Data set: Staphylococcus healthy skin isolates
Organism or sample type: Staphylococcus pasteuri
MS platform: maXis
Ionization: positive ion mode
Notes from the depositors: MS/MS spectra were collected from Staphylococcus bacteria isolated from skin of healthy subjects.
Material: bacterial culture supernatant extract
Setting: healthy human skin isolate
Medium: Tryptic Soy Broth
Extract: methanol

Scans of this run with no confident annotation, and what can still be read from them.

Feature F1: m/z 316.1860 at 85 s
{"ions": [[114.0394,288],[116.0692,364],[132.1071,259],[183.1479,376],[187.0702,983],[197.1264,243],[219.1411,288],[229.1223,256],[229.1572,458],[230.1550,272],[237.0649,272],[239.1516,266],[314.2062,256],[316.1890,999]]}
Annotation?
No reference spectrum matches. Formula: undetermined. Small ions: 116.0692 C5H10NO2+.

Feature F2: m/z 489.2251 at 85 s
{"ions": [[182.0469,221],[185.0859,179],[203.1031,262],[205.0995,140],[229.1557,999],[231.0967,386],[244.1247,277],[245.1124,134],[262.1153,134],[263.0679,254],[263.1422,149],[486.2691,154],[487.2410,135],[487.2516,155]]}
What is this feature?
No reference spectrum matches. Formula: undetermined.

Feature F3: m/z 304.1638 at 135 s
{"ions": [[86.0961,391,"C5H12N+"],[120.0782,456],[159.0919,686,"C10H11N2+"],[171.1102,456],[175.1165,168],[177.1017,788,"C10H13N2O+"],[185.1303,301],[197.1026,170],[205.0994,245],[225.1702,178],[287.1336,999],[288.1397,323],[302.2114,176],[304.1629,746,"C16H22N3O3+ (precursor)"]]}
Which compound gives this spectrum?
Best ion formula, uncertain: C16H22N3O3+. A better scan would help confirm this.

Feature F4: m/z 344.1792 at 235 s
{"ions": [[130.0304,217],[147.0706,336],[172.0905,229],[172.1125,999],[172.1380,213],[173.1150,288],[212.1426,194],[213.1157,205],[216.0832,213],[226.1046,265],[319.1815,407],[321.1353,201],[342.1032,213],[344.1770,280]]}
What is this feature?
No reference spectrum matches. Formula: undetermined.

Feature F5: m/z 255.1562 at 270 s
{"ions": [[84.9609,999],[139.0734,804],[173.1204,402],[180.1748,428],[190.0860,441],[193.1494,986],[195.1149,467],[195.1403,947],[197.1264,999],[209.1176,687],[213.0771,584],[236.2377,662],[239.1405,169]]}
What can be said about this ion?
Best ion formula, uncertain: C14H23O4+. This spectrum alone may not be enough to confirm it.

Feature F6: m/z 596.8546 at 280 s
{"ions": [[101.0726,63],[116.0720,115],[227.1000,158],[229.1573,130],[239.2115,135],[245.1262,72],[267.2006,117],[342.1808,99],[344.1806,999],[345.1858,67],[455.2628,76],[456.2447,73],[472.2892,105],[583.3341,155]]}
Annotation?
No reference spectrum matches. Formula: undetermined. Small ions: 116.0720 C5H10NO2+, 101.0726 C4H9N2O+.

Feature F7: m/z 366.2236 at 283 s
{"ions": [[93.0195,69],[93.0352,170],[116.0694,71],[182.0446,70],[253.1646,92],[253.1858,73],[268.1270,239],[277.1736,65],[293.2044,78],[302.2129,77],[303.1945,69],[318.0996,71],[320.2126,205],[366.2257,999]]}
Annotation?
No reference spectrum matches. Formula: undetermined. Small ions: 116.0694 C5H10NO2+.

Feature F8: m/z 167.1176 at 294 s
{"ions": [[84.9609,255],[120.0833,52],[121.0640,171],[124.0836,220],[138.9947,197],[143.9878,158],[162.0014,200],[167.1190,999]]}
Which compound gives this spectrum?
Best ion formula, uncertain: C9H15N2O+. This ion alone may not settle the call.
